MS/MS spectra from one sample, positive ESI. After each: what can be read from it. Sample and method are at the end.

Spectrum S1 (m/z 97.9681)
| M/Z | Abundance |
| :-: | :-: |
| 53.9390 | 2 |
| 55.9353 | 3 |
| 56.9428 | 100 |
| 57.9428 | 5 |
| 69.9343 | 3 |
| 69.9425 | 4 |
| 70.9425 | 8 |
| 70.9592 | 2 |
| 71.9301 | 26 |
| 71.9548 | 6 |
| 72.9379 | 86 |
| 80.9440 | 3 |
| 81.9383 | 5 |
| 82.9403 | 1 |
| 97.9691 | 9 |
Likely inorganic or metal-containing ion. Eluted at 0.1 min.

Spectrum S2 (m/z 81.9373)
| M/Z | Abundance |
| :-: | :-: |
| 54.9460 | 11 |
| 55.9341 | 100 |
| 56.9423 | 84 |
Likely inorganic or metal-containing ion. Eluted at 0.2 min.

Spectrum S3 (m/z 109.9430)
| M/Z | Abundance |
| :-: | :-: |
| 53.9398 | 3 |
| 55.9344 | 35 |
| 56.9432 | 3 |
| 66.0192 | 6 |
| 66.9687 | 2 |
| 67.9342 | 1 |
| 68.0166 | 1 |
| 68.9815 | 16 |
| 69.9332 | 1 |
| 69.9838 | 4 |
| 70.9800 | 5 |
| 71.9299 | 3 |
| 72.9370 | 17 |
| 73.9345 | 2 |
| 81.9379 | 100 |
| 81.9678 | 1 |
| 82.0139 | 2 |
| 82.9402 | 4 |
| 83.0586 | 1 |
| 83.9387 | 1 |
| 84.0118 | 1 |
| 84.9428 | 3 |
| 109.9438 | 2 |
Likely inorganic or metal-containing ion. Eluted at 0.2 min.

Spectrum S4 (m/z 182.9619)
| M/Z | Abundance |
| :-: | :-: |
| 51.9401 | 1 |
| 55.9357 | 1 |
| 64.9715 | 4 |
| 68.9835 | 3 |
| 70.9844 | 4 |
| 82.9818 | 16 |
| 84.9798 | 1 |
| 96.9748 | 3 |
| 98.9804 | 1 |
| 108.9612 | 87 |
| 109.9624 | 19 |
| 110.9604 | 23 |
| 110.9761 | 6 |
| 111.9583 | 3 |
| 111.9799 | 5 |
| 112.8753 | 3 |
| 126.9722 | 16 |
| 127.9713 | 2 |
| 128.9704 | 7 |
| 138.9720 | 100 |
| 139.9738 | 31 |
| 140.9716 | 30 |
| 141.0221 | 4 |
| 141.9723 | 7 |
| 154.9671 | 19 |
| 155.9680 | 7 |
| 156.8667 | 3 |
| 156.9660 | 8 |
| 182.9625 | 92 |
Likely inorganic or metal-containing ion. Eluted at 0.2 min.

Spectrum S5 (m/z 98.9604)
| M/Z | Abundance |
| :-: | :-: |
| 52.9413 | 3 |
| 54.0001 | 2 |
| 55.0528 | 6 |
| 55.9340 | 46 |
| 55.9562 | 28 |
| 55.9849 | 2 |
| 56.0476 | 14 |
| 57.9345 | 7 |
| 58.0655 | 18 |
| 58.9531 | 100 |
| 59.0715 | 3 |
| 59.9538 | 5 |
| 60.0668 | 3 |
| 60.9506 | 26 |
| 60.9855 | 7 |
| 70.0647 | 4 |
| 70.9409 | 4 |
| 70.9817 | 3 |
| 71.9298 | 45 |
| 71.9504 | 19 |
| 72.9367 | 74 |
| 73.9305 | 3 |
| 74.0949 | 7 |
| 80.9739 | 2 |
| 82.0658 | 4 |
Neutral losses: HCN to 71.9504. Eluted at 0.3 min.

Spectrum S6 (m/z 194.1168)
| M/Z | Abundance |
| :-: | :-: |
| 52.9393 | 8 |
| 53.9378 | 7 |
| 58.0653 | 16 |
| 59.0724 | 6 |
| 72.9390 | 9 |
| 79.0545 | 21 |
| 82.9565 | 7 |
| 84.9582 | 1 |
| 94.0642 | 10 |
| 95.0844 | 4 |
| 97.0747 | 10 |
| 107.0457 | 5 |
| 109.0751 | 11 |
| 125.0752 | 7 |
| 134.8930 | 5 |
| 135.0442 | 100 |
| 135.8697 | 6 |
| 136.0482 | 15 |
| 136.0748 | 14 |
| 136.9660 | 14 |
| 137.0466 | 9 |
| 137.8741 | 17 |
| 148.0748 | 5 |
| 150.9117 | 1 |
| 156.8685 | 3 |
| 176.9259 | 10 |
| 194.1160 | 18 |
Ion C11H16NO2+, likely [M+H]+ of C11H15NO2; structure open. Eluted at 0.3 min.
Assigned peaks: m/z 194.1160 precursor; m/z 148.0748 C9H10NO+; m/z 136.0748 C8H10NO+; m/z 135.0442 C8H7O2+; m/z 94.0642 C6H8N+; m/z 79.0545 C6H7+; m/z 58.0653 C3H8N+

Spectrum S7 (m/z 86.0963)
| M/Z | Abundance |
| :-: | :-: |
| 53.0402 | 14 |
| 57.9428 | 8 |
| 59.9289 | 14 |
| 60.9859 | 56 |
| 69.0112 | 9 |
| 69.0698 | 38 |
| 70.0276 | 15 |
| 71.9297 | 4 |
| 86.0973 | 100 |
Ion formula probably C5H12N+. Eluted at 0.3 min.

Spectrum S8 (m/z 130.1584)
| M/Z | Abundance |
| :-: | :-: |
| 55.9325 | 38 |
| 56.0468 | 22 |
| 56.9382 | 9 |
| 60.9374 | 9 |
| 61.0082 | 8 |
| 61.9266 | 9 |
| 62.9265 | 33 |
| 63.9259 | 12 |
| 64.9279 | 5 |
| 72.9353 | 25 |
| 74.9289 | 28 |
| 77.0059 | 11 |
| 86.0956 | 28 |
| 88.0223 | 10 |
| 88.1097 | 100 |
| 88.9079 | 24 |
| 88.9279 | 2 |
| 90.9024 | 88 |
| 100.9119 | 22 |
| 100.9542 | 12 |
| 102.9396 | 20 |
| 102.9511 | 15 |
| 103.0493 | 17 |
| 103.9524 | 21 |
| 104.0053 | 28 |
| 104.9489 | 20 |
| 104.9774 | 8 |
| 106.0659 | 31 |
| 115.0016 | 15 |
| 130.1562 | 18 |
Ion formula probably C8H20N+. Some main peaks are unassigned, so the spectrum may be mixed. Eluted at 0.4 min.

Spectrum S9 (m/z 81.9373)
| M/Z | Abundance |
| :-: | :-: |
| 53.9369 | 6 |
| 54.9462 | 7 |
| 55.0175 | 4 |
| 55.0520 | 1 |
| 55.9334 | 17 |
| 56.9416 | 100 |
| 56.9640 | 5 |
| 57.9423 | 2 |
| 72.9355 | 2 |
Likely inorganic or metal-containing ion. Eluted at 1.0 min.

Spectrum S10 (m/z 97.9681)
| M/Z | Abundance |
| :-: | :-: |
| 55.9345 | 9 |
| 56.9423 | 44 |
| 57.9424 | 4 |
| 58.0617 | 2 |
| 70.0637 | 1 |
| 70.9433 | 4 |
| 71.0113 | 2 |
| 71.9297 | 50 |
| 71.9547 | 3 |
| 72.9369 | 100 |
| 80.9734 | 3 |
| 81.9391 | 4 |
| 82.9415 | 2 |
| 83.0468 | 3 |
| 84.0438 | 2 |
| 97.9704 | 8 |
Likely inorganic or metal-containing ion. Eluted at 1.0 min.

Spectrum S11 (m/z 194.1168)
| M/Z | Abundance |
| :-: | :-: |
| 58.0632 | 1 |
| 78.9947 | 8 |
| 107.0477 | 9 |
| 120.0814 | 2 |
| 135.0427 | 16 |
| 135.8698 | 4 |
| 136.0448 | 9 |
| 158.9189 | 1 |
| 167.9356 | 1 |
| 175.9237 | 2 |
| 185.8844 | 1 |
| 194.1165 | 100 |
[M]+ of C11H16NO2; best candidate, uncertain: (4-carboxyphenyl)methyl-trimethylazanium, C[N+](C)(C)Cc1ccc(C(=O)O)cc1. A better scan would help confirm this. Eluted at 1.2 min.
Assigned peaks: m/z 194.1165 precursor; m/z 135.0427 C8H7O2+; m/z 120.0814 C8H10N+; m/z 107.0477 C7H7O+
Ranked candidates for C11H16NO2 [M]+: (4-carboxyphenyl)methyl-trimethylazanium, C[N+](C)(C)Cc1ccc(C(=O)O)cc1: 57%; something else: 43%

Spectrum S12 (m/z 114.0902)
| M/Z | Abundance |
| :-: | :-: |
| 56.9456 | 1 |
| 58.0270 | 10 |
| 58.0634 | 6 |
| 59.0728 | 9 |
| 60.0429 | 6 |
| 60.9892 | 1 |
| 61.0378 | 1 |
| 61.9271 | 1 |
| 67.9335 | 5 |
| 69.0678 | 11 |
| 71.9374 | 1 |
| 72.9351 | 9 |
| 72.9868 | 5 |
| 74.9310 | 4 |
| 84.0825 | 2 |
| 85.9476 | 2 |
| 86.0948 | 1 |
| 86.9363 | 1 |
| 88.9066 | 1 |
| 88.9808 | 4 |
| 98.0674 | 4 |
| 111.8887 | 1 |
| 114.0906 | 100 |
Ion formula probably C6H12NO+. Another ion of the same compound would help confirm this. Eluted at 1.3 min.

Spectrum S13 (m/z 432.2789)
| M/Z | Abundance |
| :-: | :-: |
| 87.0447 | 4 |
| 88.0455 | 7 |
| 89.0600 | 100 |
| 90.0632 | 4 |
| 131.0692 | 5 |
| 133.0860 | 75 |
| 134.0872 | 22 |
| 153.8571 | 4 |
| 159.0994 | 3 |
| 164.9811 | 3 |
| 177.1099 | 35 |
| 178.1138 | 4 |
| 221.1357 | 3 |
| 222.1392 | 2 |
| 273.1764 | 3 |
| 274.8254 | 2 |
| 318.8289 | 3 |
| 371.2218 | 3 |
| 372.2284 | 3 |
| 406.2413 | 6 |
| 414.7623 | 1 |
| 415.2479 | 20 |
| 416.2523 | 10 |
Ion formula probably C18H42NO10+. Another ion of the same compound would help confirm this. Eluted at 1.5 min.
Assigned peaks: m/z 416.2523 C17H38NO10+; m/z 133.0860 C6H13O3+; m/z 131.0692 C6H11O3+; m/z 89.0600 C4H9O2+; m/z 87.0447 C4H7O2+

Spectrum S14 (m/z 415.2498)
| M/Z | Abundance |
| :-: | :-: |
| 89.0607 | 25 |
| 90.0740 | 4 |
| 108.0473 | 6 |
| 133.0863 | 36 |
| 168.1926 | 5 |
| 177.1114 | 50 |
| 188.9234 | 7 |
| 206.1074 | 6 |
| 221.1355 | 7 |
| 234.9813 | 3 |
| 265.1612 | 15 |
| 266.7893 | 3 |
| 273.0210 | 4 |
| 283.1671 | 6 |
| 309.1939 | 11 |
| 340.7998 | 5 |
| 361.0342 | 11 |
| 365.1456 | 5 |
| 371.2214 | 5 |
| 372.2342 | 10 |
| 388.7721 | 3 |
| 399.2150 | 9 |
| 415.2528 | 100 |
[M+H]+ of C18H38O10, probably Nonaethylene glycol, OCCOCCOCCOCCOCCOCCOCCOCCOCCO. Eluted at 1.5 min.
Assigned peaks: m/z 415.2528 precursor; m/z 177.1114 C8H17O4+ (*CCOCCOCCOCCO); m/z 133.0863 C6H13O3+ (*CCOCCOCCO); m/z 89.0607 C4H9O2+ (*CCOCCO)
Ranked candidates for C18H38O10 [M+H]+: Nonaethylene glycol, OCCOCCOCCOCCOCCOCCOCCOCCOCCO: 77%; something else: 23%

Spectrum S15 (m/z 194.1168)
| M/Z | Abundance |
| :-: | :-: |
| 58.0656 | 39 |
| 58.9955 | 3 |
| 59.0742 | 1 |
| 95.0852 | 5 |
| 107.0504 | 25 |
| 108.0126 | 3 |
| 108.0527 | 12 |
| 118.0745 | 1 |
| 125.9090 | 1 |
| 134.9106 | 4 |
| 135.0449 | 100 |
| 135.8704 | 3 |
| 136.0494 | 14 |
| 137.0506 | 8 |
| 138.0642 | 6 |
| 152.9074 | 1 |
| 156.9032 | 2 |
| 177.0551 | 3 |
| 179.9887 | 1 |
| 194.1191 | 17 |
Ion C11H16NO2+, likely [M+H]+ of C11H15NO2; structure open. A better scan would help confirm this. Eluted at 1.6 min.
Assigned peaks: m/z 194.1191 precursor; m/z 135.0449 C8H7O2+; m/z 107.0504 C7H7O+; m/z 95.0852 C7H11+; m/z 58.0656 C3H8N+

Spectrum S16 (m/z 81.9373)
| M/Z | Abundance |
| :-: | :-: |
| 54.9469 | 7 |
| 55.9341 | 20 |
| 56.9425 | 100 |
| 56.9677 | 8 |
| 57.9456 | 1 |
Likely inorganic or metal-containing ion. Eluted at 1.7 min.

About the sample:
Acquired on: 6545 Quadrupole Time-of-Flight (Agilent)
Preparation in this study: Fungi grown on solid agar plates, extracted with EtOAc, analysed by LC-MS on an Agilent 6545 Q-TOF in positive mode.
Run details: run type: medium control
Title: CMB-F115 Scopulariopsis Lipodepsipeptides
